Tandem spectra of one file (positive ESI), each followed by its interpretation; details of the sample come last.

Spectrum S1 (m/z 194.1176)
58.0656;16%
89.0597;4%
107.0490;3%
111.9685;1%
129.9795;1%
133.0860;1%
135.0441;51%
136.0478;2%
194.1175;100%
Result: Likely formula C11H16NO2 ([M]+, ion C11H16NO2+). Estimated probability 0.88. RT 4.7 min.
Structure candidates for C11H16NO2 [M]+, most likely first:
0.57 (4-carboxyphenyl)methyl-trimethylazanium, C[N+](C)(C)Cc1ccc(C(=O)O)cc1
0.06 (3-carboxyphenyl)methyl-trimethylazanium, C[N+](C)(C)Cc1cccc(C(=O)O)c1
0.37 none of these
Fragment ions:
m/z 194.1175 C11H16NO2+ (precursor)
m/z 135.0441 C8H7O2+ (C3H9N lost)
m/z 107.0490 C7H7O+ (C4H9NO lost)
m/z 58.0656 C3H8N+

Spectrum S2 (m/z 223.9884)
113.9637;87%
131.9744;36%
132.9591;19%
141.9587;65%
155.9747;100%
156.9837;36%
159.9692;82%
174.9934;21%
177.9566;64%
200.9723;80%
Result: Likely inorganic or metal-containing ion. Estimated probability 0.80. RT 5.2 min.

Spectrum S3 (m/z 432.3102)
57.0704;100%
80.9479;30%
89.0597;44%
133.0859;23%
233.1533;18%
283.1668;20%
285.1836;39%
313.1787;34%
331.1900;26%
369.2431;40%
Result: Likely formula C26H38O4 ([M+NH4]+, ion C26H42NO4+). Estimated probability 0.88. RT 4.9 min.
Fragment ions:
m/z 369.2431 C24H33O3+ (C2H9NO lost)
m/z 331.1900 C20H27O4+
m/z 233.1533 C15H21O2+
m/z 57.0704 C4H9+

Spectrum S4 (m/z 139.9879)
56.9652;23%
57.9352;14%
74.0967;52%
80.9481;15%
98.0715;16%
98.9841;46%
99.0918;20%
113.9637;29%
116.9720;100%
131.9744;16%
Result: Likely inorganic or metal-containing ion. This scan alone may not settle the call. Estimated probability 0.78. RT 4.9 min.

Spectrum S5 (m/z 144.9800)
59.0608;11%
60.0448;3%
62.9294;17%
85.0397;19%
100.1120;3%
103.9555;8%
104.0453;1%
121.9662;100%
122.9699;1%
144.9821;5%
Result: Likely inorganic or metal-containing ion. This scan alone may not settle the call. Estimated probability 0.78. RT 5.4 min.

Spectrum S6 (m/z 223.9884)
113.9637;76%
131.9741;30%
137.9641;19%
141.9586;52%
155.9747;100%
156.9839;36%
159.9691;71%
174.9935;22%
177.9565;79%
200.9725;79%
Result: Likely inorganic or metal-containing ion. Estimated probability 0.80. RT 5.4 min.

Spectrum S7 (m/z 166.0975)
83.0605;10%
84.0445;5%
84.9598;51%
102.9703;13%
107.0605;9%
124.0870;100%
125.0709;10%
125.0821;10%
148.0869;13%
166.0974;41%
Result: Best ion formula, uncertain: C8H12N3O+. Estimated probability 0.68. RT 5.0 min.
Structure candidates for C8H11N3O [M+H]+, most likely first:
0.04 N-(4,6-dimethylpyrimidin-2-yl)acetamide, CC(=O)Nc1nc(C)cc(C)n1
0.03 1-(4,6-dimethyl-1,3,5-triazin-2-yl)propan-2-one, CC(=O)Cc1nc(C)nc(C)n1
0.03 N-(2,6-dimethylpyrimidin-4-yl)acetamide, CC(=O)Nc1cc(C)nc(C)n1 (in silico)
0.90 none of these
Fragment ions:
m/z 166.0974 C8H12N3O+ (precursor)
m/z 148.0869 C8H10N3+ (H2O lost)
m/z 125.0709 C6H9N2O+ (C2H3N lost)
m/z 124.0870 C6H10N3+ (C2H2O lost)
m/z 107.0605 C6H7N2+ (C2H5NO lost)
m/z 84.0445 C4H6NO+ (C4H6N2 lost)
m/z 83.0605 C4H7N2+ (C4H5NO lost)

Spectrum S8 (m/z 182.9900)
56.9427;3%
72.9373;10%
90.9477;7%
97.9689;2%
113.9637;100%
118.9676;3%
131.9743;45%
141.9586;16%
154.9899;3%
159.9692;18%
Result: Likely inorganic or metal-containing ion. Estimated probability 0.80. RT 4.9 min.

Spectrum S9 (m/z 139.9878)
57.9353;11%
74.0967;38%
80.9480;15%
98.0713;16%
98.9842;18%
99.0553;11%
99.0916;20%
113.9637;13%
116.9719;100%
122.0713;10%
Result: Likely inorganic or metal-containing ion. This scan alone may not settle the call. Estimated probability 0.78. RT 5.4 min.

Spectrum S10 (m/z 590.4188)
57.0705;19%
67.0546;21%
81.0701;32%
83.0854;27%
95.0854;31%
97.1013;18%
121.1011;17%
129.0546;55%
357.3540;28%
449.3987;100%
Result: Best ion formula, uncertain: C31H61NO7P+. Likely class: Glycerophospholipids. Estimated probability 0.90. RT 5.3 min.
Fragment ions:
m/z 449.3987 C29H53O3+
m/z 129.0546 C6H9O3+
m/z 121.1011 C9H13+
m/z 97.1013 C7H13+
m/z 95.0854 C7H11+
m/z 83.0854 C6H11+
m/z 81.0701 C6H9+
m/z 67.0546 C5H7+
m/z 57.0705 C4H9+

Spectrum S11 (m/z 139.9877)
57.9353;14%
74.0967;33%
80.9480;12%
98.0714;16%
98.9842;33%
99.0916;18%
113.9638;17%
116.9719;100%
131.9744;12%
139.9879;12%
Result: Likely inorganic or metal-containing ion. This scan alone may not settle the call. Estimated probability 0.78. RT 5.1 min.

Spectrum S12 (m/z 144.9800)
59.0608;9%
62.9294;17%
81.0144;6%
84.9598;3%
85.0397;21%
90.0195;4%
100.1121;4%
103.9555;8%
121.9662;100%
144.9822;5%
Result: Unassigned. RT 4.7 min.

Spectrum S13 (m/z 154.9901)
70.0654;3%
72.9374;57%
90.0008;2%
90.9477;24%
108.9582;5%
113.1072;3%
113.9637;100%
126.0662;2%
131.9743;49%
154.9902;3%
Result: Likely inorganic or metal-containing ion. Estimated probability 0.80. RT 4.9 min.

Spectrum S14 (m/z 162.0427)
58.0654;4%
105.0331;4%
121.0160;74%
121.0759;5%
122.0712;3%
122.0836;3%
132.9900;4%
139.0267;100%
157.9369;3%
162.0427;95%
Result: Reads as calcium adduct ion (CaC2H10N4O2+). Estimated probability 0.67. RT 5.3 min.

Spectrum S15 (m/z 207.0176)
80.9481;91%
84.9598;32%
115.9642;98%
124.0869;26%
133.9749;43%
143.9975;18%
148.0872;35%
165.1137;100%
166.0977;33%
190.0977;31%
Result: Unknown. RT 5.2 min.

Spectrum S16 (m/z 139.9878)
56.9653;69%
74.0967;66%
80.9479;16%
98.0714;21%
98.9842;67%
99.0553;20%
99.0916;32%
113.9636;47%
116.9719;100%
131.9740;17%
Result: Likely inorganic or metal-containing ion. Estimated probability 0.80. RT 4.7 min.

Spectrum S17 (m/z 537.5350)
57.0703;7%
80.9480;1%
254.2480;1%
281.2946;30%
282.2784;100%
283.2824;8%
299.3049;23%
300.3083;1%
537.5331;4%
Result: Tentatively N-[2-(hexadecanoylamino)ethyl]hexadecanamide, CCCCCCCCCCCCCCCC(=O)NCCNC(=O)CCCCCCCCCCCCCCC or a related isomer (C34H68N2O2, [M+H]+). Likely class: Fatty Acyls. Estimated probability 0.68. RT 5.1 min.
Structure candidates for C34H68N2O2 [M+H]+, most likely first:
0.68 N-[2-(hexadecanoylamino)ethyl]hexadecanamide, CCCCCCCCCCCCCCCC(=O)NCCNC(=O)CCCCCCCCCCCCCCC
0.32 none of these
Fragment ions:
m/z 537.5331 C34H69N2O2+ (precursor)
m/z 299.3049 C18H39N2O+
m/z 282.2784 C18H36NO+
m/z 281.2946 C18H37N2+
m/z 57.0703 C4H9+

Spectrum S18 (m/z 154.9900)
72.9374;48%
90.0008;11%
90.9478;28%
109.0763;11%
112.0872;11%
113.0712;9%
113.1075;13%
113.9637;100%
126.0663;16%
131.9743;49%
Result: Reads as iron adduct ion (FeC4H7N2O+). Estimated probability 0.94. RT 5.4 min.

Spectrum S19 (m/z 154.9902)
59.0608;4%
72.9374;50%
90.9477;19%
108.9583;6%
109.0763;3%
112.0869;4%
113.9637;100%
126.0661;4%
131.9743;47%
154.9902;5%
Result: Likely inorganic or metal-containing ion. Estimated probability 0.80. RT 5.0 min.

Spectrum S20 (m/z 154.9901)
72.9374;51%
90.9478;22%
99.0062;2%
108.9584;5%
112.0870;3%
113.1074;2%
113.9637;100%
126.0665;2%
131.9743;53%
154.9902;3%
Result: Likely inorganic or metal-containing ion. Estimated probability 0.80. RT 4.7 min.

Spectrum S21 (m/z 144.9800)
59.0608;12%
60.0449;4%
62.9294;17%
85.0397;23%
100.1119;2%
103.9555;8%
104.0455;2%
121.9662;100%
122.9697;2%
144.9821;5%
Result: Likely inorganic or metal-containing ion. This scan alone may not settle the call. Estimated probability 0.78. RT 5.2 min.

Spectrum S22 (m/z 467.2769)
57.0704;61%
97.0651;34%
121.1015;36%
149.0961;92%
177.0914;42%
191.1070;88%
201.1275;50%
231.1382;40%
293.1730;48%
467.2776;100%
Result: Best ion formula, uncertain: C27H40NaO5+. Another ion of the same compound would help confirm this. Estimated probability 0.65. RT 5.2 min.
Fragment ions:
m/z 467.2776 C27H40NaO5+ (precursor)
m/z 293.1730 C15H26NaO4+
m/z 231.1382 C15H19O2+
m/z 201.1275 C14H17O+
m/z 191.1070 C12H15O2+
m/z 177.0914 C11H13O2+
m/z 149.0961 C10H13O+
m/z 121.1015 C9H13+
m/z 97.0651 C6H9O+
m/z 57.0704 C4H9+

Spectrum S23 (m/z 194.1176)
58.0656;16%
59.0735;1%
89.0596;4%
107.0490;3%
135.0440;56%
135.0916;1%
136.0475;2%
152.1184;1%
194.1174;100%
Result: Likely formula C11H16NO2 ([M]+, ion C11H16NO2+). Estimated probability 0.88. RT 5.5 min.
Structure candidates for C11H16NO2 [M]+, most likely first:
0.57 (4-carboxyphenyl)methyl-trimethylazanium, C[N+](C)(C)Cc1ccc(C(=O)O)cc1
0.06 (3-carboxyphenyl)methyl-trimethylazanium, C[N+](C)(C)Cc1cccc(C(=O)O)c1
0.37 none of these
Fragment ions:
m/z 194.1174 C11H16NO2+ (precursor)
m/z 135.0440 C8H7O2+ (C3H9N lost)
m/z 107.0490 C7H7O+ (C4H9NO lost)
m/z 58.0656 C3H8N+

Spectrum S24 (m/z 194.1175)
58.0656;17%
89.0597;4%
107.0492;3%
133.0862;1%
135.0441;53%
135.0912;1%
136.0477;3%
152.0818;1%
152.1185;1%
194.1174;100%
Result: Tentatively (4-carboxyphenyl)methyl-trimethylazanium, C[N+](C)(C)Cc1ccc(C(=O)O)cc1 or a related isomer (C11H16NO2, [M]+). Estimated probability 0.52. RT 5.3 min.
Structure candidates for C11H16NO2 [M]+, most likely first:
0.30 (4-carboxyphenyl)methyl-trimethylazanium, C[N+](C)(C)Cc1ccc(C(=O)O)cc1
0.06 (3-carboxyphenyl)methyl-trimethylazanium, C[N+](C)(C)Cc1cccc(C(=O)O)c1
0.64 none of these
Fragment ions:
m/z 194.1174 C11H16NO2+ (precursor)
m/z 135.0441 C8H7O2+ (C3H9N lost)
m/z 107.0492 C7H7O+ (C4H9NO lost)
m/z 58.0656 C3H8N+

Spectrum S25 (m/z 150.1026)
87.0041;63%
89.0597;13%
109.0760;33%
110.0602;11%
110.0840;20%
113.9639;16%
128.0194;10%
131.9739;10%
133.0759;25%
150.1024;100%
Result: Composition C8H12N3+; not identified further. This scan alone may not settle the call. RT 5.3 min.

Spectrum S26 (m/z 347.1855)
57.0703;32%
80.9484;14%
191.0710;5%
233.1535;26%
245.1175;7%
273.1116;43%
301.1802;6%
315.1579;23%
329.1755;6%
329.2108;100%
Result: Composition C20H27O5+; not identified further. May be an in-source fragment. Estimated probability 1.00. RT 5.1 min.
Fragment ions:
m/z 329.1755 C20H25O4+ (H2O lost)
m/z 315.1579 C19H23O4+ (CH4O lost)
m/z 301.1802 C19H25O3+ (CH2O2 lost)
m/z 273.1116 C16H17O4+ (C4H10O lost)
m/z 245.1175 C15H17O3+
m/z 233.1535 C15H21O2+
m/z 191.0710 C11H11O3+
m/z 57.0703 C4H9+

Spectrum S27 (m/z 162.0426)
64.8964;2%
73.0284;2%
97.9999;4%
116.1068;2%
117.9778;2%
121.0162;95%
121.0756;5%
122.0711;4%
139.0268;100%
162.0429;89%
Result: Reads as calcium adduct ion (CaC2H10N4O2+). Estimated probability 0.67. RT 5.2 min.

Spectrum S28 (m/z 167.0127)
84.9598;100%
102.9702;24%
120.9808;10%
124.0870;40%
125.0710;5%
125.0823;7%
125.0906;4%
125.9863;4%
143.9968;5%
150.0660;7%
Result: Reads as calcium adduct ion (CaC5H7N2O2+). Estimated probability 0.89. RT 4.8 min.

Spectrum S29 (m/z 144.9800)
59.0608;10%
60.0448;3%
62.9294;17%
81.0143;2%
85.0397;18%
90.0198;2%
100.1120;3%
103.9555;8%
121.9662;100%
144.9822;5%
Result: No confident match or formula. RT 4.9 min.

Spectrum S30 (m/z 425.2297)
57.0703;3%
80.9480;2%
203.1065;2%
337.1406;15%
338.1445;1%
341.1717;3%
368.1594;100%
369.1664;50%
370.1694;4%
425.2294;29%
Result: Best ion formula, uncertain: C24H34NaO5+. Another ion of the same compound would help confirm this. Estimated probability 0.61. RT 5.1 min.
Fragment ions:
m/z 425.2294 C24H34NaO5+ (precursor)
m/z 369.1664 C20H26NaO5+ (C4H8 lost)
m/z 368.1594 C20H25NaO5+•
m/z 337.1406 C19H22NaO4+ (C5H12O lost)

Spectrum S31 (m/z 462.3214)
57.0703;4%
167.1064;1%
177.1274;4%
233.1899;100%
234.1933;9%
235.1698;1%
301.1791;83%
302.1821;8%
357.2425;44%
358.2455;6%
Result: Best ion formula, uncertain: C27H44NO5+. Estimated probability 0.61. RT 5.0 min.
Fragment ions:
m/z 357.2425 C23H33O3+
m/z 301.1791 C19H25O3+
m/z 233.1899 C16H25O+
m/z 177.1274 C12H17O+

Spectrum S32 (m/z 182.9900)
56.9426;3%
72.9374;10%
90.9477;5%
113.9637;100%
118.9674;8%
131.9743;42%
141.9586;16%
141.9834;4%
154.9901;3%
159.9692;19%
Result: Likely inorganic or metal-containing ion. Estimated probability 0.80. RT 5.3 min.

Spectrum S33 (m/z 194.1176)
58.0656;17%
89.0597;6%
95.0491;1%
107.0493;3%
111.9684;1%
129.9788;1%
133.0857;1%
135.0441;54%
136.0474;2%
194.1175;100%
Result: Likely formula C11H16NO2 ([M]+, ion C11H16NO2+). Estimated probability 0.88. RT 4.9 min.
Structure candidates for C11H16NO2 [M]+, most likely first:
0.57 (4-carboxyphenyl)methyl-trimethylazanium, C[N+](C)(C)Cc1ccc(C(=O)O)cc1
0.06 (3-carboxyphenyl)methyl-trimethylazanium, C[N+](C)(C)Cc1cccc(C(=O)O)c1
0.37 none of these
Fragment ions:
m/z 194.1175 C11H16NO2+ (precursor)
m/z 135.0441 C8H7O2+ (C3H9N lost)
m/z 107.0493 C7H7O+ (C4H9NO lost)
m/z 58.0656 C3H8N+

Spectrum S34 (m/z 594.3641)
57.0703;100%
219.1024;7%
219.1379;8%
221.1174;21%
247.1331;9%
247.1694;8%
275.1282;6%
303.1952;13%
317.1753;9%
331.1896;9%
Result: Best ion formula, uncertain: C32H52NO9+. Another ion of the same compound would help confirm this. Estimated probability 0.69. RT 5.3 min.
Fragment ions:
m/z 331.1896 C20H27O4+
m/z 317.1753 C19H25O4+
m/z 303.1952 C19H27O3+
m/z 275.1282 C16H19O4+
m/z 247.1694 C16H23O2+
m/z 247.1331 C15H19O3+
m/z 221.1174 C13H17O3+
m/z 219.1379 C14H19O2+
m/z 219.1024 C13H15O3+
m/z 57.0703 C4H9+

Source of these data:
Source given for the study: environmental samples
Mass spectrometer: Q Exactive
Preparation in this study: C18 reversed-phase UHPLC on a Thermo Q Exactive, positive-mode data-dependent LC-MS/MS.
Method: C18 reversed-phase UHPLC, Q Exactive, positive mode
Dataset: EMP 500 Metabolomics
